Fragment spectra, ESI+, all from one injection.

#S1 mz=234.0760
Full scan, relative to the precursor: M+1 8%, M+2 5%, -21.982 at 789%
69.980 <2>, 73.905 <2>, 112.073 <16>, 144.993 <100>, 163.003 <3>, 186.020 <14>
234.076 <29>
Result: Tentatively C[N+](C)(CCO)CCCS(=O)(=O)[O-] (C7H17NO4S, [M+Na]+). Likely class: Organic sulfonic acids and derivatives. Confidence 0.53. Retention time: 4.0 min. Energy setting: 35.
Candidates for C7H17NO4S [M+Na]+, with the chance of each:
C[N+](C)(CCO)CCCS(=O)(=O)[O-], p=0.53
other, p=0.47
Peak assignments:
112.073: C4H11NNaO+ loss of C3H6O3S
144.993: C3H6NaO3S+ loss of C4H11NO
234.076: C7H17NNaO4S+ (precursor)

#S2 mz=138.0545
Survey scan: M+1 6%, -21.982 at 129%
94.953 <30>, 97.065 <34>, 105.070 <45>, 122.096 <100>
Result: Best ion formula, uncertain: C7H8NO2+. Much of the strong signal is not assigned to this ion. Retention time: 3.9 min. Energy setting: 35.

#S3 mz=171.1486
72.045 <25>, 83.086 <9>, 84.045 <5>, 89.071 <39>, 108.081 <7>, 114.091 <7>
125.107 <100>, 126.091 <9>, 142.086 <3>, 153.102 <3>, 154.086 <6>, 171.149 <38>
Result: Likely formula C9H18N2O ([M+H]+, ion C9H19N2O+). Confidence 0.81. The spectrum may be mixed. Retention time: 3.7 min. Energy setting: 35.
Peak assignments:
72.045: C3H6NO+ loss of C6H13N
83.086: C6H11+ loss of C3H8N2O
84.045: C4H6NO+ loss of C5H13N
89.071: C3H9N2O+ loss of C6H10
108.081: C7H10N+ loss of C2H9NO
114.091: C6H12NO+ loss of C3H7N
125.107: C7H13N2+ loss of C2H6O
126.091: C7H12NO+ loss of C2H7N
171.149: C9H19N2O+ (precursor)

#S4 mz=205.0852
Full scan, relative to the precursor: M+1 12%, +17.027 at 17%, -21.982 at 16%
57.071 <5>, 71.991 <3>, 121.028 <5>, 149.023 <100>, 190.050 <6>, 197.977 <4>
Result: Likely Monobutyl phthalate, CCCCOC(=O)c1ccccc1C(=O)O or a close isomer (C12H14O4, [M+H-H2O]+). Likely class: Benzene and substituted derivatives. Confidence 0.86. Retention time: 1.6 min. Energy setting: 35.
Candidates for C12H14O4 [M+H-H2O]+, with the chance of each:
Monobutyl phthalate, CCCCOC(=O)c1ccccc1C(=O)O, p=0.41
other, p=0.59
Peak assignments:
57.071: C4H9+ loss of C8H4O3
121.028: C7H5O2+ loss of C5H8O
149.023: C8H5O3+ loss of C4H8

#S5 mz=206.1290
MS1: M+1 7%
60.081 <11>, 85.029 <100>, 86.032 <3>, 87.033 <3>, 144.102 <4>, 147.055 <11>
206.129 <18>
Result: Composition C9H18NO4+; not identified further. Likely class: Carboxylic acids and derivatives. What was isolated is the M+2 isotope of that ion. Confidence 0.95. Retention time: 4.9 min. Energy setting: 35.

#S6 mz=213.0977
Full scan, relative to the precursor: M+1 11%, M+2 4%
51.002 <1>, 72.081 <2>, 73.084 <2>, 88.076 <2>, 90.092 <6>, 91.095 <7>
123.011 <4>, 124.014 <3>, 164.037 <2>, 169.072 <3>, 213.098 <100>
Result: Composition C7H18NO4S+; not identified further. Likely class: Organic sulfonic acids and derivatives. What was isolated is the M+1 isotope of that ion. Confidence 0.98. Retention time: 1.5 min. Energy setting: 35.

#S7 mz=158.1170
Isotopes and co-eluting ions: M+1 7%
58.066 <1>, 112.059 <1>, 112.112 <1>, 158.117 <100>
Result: Composition C8H16NO2+; not identified further. Confidence 0.98. Retention time: 4.3 min. Energy setting: 35.
Peak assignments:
58.066: C3H8N+ loss of C5H8O2
112.112: C7H14N+ loss of CH2O2
158.117: C8H16NO2+ (precursor)

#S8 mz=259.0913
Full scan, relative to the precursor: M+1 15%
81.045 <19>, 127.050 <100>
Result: Likely formula C10H14N2O6 ([M+H]+, ion C10H15N2O6+). Confidence 0.77. Retention time: 5.9 min. Energy setting: 35.
Candidates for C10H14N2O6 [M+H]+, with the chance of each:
5-Methyluridine, Cc1cn(C2OC(CO)C(O)C2O)c(=O)[nH]c1=O, p=0.30
Imidazoleacetic acid riboside, O=C(O)Cc1cn(C2OC(CO)C(O)C2O)cn1, p=0.06
3-Methyluridine, Cn1c(=O)ccn(C2OC(CO)C(O)C2O)c1=O, p=0.03
5-methyl-1-(3,4,5-trihydroxyoxan-2-yl)pyrimidine-2,4-dione, Cc1cn(C2OCC(O)C(O)C2O)c(=O)[nH]c1=O, p=0.03
other, p=0.58
Peak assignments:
81.045: C4H5N2+ loss of C6H10O6
127.050: C5H7N2O2+ loss of C5H8O4

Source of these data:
Organism: Mus musculus
Instrument: Thermo Q Exactive Orbitrap
Study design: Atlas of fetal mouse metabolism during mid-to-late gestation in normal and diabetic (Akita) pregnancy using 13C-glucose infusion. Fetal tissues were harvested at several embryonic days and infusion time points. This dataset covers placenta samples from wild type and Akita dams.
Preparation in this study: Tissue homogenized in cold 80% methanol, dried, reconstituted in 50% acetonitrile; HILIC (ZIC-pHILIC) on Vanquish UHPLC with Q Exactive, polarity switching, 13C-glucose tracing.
Material: placenta
Method: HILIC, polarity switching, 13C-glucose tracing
Genotype: wild type
This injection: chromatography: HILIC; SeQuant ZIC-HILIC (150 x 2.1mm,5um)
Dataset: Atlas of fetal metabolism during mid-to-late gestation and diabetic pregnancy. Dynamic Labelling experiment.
